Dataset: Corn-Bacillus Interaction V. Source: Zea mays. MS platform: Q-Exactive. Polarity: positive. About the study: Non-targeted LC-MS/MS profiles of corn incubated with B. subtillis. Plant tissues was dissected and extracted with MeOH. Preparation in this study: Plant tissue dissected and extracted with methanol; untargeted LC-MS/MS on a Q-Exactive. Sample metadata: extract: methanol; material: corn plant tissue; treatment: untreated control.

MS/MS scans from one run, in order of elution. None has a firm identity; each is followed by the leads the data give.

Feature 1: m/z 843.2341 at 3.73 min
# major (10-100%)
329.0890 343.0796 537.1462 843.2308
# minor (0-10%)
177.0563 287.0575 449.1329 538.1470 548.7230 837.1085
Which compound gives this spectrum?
Tentatively COc1cc(C=CC(=O)OCC2OC(COC(C)=O)(OC3OC(COC(C)=O)C(O)C(O)C3OC(C)=O)C(OC(=O)C=Cc3ccc(O)c(OC)c3)C2O)ccc1O or a related isomer (C38H44O20, [M+Na]+). Class: Carboxylic acids and derivatives. This scan alone may not settle the call.
Structure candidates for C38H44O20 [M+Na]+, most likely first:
  COc1cc(C=CC(=O)OCC2OC(COC(C)=O)(OC3OC(COC(C)=O)C(O)C(O)C3OC(C)=O)C(OC(=O)C=Cc3ccc(O)c(OC)c3)C2O)ccc1O 0.07
  Smiglaside C (Not validated), COc1cc(C=CC(=O)OCC2OC(CO)(OC3OC(COC(C)=O)C(OC(C)=O)C(O)C3OC(C)=O)C(OC(=O)C=Cc3ccc(O)c(OC)c3)C2O)ccc1O 0.03
  other 0.90

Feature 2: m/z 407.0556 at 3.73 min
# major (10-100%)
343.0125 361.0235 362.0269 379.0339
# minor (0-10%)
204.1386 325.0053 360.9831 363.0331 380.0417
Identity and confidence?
Ion formula probably C25H11O6+. Possibly formed in the source. Much of the strong signal is not assigned to this ion.

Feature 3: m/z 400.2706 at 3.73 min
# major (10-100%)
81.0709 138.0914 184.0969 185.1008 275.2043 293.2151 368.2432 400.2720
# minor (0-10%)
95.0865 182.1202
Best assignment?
Ion formula probably C21H38NO6+. This scan alone may not settle the call.
Fragment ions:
  m/z 400.2720 C21H38NO6+ precursor
  m/z 368.2432 C20H34NO5+ loss of CH4O
  m/z 184.0969 C9H14NO3+
  m/z 95.0865 C7H11+
  m/z 81.0709 C6H9+

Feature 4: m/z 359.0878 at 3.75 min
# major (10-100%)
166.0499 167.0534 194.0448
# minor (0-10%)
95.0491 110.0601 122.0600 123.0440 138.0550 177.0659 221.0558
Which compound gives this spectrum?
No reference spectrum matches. Tentative formulas, best first: C12H20N2NaO7S+ (score 0.10, explains 100%).

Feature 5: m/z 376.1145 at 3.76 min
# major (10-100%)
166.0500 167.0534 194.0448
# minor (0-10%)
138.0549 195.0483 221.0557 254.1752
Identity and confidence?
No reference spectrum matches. Tentative formulas, best first: C17H18N3O7+ (score 0.82, explains 90%). The first would be C17H17N3O7 as [M+H]+. Under C17H18N3O7+: fragment formulas: 221.0557 C10H9N2O4+, 194.0448 C9H8NO4+, 166.0500 C8H8NO3+.

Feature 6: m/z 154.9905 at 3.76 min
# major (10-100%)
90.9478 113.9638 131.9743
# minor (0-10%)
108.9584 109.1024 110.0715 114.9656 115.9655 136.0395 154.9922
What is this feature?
Likely inorganic or metal-containing ion.

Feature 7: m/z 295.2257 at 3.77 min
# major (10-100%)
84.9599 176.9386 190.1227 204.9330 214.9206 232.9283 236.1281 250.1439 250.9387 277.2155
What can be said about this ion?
Ion formula probably C18H31O3+. This scan alone may not settle the call. Much of the strong signal is not assigned to this ion.

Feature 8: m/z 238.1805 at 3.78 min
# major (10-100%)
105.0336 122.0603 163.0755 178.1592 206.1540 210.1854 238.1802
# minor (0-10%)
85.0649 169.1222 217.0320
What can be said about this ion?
Ion C14H24NO2+, likely [M+H]+ of C14H23NO2; structure open.
Fragment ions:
  m/z 238.1802 C14H24NO2+ precursor
  m/z 210.1854 C13H24NO+ loss of CO
  m/z 206.1540 C13H20NO+ loss of CH4O
  m/z 178.1592 C12H20N+ loss of C2H4O2
  m/z 169.1222 C10H17O2+ loss of C4H7N
  m/z 122.0603 C7H8NO+
  m/z 105.0336 C7H5O+
  m/z 85.0649 C5H9O+

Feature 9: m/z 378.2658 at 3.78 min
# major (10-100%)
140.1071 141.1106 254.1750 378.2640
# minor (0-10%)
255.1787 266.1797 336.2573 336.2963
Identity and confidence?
Ion formula probably C22H36NO4+. This scan alone may not settle the call.
Fragment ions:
  m/z 378.2640 C22H36NO4+ precursor
  m/z 254.1750 C14H24NO3+
  m/z 140.1071 C8H14NO+

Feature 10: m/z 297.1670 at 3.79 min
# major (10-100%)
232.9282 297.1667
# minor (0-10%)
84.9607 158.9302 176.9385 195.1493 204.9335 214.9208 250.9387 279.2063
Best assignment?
Likely inorganic or metal-containing ion.

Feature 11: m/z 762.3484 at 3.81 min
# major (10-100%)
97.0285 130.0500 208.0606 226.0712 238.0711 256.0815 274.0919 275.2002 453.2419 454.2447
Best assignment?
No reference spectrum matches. Formula: undetermined. Low-mass fragments fit 130.0500 C5H8NO3+.

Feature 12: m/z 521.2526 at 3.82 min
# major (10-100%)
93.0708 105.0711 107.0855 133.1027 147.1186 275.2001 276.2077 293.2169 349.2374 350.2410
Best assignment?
Ion C24H42O10P+, likely [M+H]+ of C24H41O10P; structure open. This scan alone may not settle the call.
Fragment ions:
  m/z 349.2374 C21H33O4+
  m/z 276.2077 C18H28O2+•
  m/z 275.2001 C18H27O2+
  m/z 107.0855 C8H11+
  m/z 93.0708 C7H9+

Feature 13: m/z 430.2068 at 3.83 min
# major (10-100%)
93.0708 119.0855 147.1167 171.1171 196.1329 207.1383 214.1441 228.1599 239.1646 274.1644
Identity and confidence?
Ion formula probably C20H32NO9+.
Fragment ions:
  m/z 274.1644 C13H24NO5+
  m/z 239.1646 C14H23O3+
  m/z 228.1599 C12H22NO3+
  m/z 214.1441 C11H20NO3+
  m/z 207.1383 C13H19O2+
  m/z 196.1329 C11H18NO2+
  m/z 171.1171 C13H15+
  m/z 147.1167 C11H15+
  m/z 119.0855 C9H11+
  m/z 93.0708 C7H9+

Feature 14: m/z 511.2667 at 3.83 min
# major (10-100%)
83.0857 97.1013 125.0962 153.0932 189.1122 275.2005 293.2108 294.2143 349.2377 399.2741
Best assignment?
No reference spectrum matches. Formula: undetermined. Low-mass fragments fit 97.1013 C7H13+, 83.0857 C6H11+.

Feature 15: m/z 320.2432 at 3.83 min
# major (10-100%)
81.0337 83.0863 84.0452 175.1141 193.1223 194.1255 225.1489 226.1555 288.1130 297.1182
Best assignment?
Ion formula probably C16H34NO5+. The call may need more than this one scan. Much of the strong signal is not assigned to this ion.

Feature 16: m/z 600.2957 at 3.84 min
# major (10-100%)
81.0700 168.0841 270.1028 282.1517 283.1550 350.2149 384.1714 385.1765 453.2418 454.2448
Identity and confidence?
Ion formula probably C28H46N3O9S+. This scan alone may not settle the call.
Fragment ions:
  m/z 453.2418 C23H37N2O5S+
  m/z 384.1714 C18H28N2O5S+•
  m/z 350.2149 C20H32NO2S+
  m/z 282.1517 C15H24NO2S+
  m/z 270.1028 C18H12N3+
  m/z 168.0841 C9H14NS+
  m/z 81.0700 C6H9+

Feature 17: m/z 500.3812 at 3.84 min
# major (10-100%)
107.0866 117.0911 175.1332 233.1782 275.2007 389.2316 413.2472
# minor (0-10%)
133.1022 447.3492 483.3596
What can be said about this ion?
Tentatively PPG (8), CC(O)COC(C)COC(C)COC(C)COC(C)COC(C)COC(C)COC(C)CO (C24H50O9, [M+NH4]+).
Fragment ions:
  m/z 275.2007 C18H27O2+
  m/z 233.1782 C15H23NO+•
  m/z 175.1332 C9H19O3+
  m/z 133.1022 C10H13+
  m/z 117.0911 C6H13O2+
Structure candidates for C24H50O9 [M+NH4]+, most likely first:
  PPG (8), CC(O)COC(C)COC(C)COC(C)COC(C)COC(C)COC(C)COC(C)CO 0.63
  other 0.37

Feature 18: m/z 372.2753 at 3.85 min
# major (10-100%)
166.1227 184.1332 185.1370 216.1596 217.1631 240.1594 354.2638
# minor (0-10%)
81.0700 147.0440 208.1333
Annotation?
Ion formula probably C20H38NO5+. This scan alone may not settle the call.
Fragment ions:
  m/z 354.2638 C20H36NO4+ loss of H2O
  m/z 240.1594 C13H22NO3+
  m/z 216.1596 C11H22NO3+
  m/z 184.1332 C10H18NO2+
  m/z 166.1227 C10H16NO+
  m/z 147.0440 C9H7O2+
  m/z 81.0700 C6H9+

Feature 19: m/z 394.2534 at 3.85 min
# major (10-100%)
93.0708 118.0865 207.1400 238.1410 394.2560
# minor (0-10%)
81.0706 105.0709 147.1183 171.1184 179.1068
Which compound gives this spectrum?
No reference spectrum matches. Formula: undetermined. Low-mass fragments fit 118.0865 C5H12NO2+, 105.0709 C8H9+, 93.0708 C7H9+, 81.0706 C6H9+.

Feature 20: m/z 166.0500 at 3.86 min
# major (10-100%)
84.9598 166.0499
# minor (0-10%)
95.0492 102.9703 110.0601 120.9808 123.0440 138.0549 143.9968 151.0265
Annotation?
Probably not a sample metabolite as such: calcium adduct ion, CaC2H12N3O3+.

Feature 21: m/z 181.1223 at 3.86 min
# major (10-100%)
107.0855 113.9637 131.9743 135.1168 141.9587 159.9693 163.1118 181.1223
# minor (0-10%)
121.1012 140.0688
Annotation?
Ion C11H17O2+, likely [M+H]+ of C11H16O2; structure open.

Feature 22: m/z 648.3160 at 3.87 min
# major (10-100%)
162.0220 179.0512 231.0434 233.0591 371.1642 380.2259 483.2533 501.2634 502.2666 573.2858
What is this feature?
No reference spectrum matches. Formula: undetermined. Precursor loses C2H5NO2 to 573.2858.

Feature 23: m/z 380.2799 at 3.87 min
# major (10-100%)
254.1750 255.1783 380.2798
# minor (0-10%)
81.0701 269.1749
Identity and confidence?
Ion formula probably C22H38NO4+.
Fragment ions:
  m/z 380.2798 C22H38NO4+ precursor
  m/z 254.1750 C14H24NO3+

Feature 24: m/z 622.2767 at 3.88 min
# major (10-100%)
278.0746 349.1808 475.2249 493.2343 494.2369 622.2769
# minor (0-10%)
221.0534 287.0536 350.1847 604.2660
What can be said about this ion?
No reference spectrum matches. Tentative formulas, best first: C33H40N3O9+ (score 0.13, explains 96%). Precursor loses C5H7NO3 to 493.2343.

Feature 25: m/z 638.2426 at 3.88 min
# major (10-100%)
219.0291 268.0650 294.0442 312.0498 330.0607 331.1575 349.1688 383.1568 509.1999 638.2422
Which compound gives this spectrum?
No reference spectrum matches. Tentative formulas, best first: C23H45NO17P+ (score 0.43, explains 100%). Precursor loses C5H7NO3 to 509.1999.

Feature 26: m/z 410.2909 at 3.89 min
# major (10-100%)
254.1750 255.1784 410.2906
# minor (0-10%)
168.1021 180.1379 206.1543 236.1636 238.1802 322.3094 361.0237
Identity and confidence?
Ion formula probably C23H40NO5+. This scan alone may not settle the call.
Fragment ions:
  m/z 410.2906 C23H40NO5+ precursor
  m/z 322.3094 C21H40NO+ loss of C2O4
  m/z 254.1750 C14H24NO3+
  m/z 206.1543 C13H20NO+
  m/z 180.1379 C11H18NO+
  m/z 168.1021 C9H14NO2+

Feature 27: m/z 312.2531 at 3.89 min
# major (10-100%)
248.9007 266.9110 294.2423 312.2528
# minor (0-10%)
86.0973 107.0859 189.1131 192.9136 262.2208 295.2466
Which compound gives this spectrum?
The ion is C18H34NO3+.

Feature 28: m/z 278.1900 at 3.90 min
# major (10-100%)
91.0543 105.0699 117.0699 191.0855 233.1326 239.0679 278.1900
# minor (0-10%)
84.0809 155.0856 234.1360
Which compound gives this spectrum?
The ion is C20H24N+. Class: Dibenzocycloheptenes.
Fragment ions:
  m/z 278.1900 C20H24N+ precursor
  m/z 233.1326 C18H17+ loss of C2H7N
  m/z 191.0855 C15H11+ loss of C5H13N
  m/z 155.0856 C12H11+
  m/z 117.0699 C9H9+
  m/z 105.0699 C8H9+
  m/z 91.0543 C7H7+
  m/z 84.0809 C5H10N+

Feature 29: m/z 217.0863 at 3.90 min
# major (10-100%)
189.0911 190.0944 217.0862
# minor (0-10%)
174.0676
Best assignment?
Ion formula probably C13H13O3+.
Fragment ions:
  m/z 217.0862 C13H13O3+ precursor
  m/z 189.0911 C12H13O2+ loss of CO

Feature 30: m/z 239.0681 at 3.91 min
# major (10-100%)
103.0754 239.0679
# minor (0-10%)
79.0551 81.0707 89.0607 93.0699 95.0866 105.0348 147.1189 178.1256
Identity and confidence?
The ion is C13H12NaO3+. Another ion of the same compound would help confirm this.

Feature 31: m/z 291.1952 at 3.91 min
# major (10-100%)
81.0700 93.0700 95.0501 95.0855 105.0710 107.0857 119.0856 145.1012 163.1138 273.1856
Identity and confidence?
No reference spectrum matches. Tentative formulas, best first: C18H27O3+ (score 0.86, explains 52%). Under C18H27O3+: main product ions: 273.1856 C18H25O2+, 145.1012 C11H13+, 119.0856 C9H11+, 107.0857 C8H11+, 95.0855 C7H11+, 95.0501 C6H7O+, 93.0700 C7H9+, 81.0700 C6H9+. Precursor loses H2O to 273.1856.

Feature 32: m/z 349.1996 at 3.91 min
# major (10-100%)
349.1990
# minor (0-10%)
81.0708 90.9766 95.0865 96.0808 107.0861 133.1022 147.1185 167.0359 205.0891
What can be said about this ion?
Ion formula probably C20H29O5+. This scan alone may not settle the call.

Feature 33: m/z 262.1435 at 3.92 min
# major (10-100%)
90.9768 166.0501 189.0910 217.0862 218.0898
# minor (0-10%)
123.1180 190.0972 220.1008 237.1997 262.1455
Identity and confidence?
Ion C15H20NO3+, likely [M+H]+ of C15H19NO3; structure open.
Fragment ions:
  m/z 262.1455 C15H20NO3+ precursor
  m/z 217.0862 C13H13O3+ loss of C2H7N
  m/z 189.0910 C12H13O2+ loss of C3H7NO
  m/z 166.0501 C8H8NO3+ loss of C7H12
Structure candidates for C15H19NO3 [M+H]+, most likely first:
  CCc1c(C)c2ccc(O)c(CN(C)C)c2oc1=O 0.19
  Cc1c(C)c2cc(CN(C)C)c(O)c(C)c2oc1=O 0.13
  CCc1cc(=O)oc2cc(C)c(CN(C)C)c(O)c12 0.04
  CCc1cc(=O)oc2c(C)c(O)c(CN(C)C)cc12 0.03
  other 0.61

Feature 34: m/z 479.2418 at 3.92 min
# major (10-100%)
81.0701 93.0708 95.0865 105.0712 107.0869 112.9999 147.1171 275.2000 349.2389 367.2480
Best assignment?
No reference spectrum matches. Formula: undetermined. Low-mass fragments fit 147.1171 C11H15+, 95.0865 C7H11+, 93.0708 C7H9+, 81.0701 C6H9+.
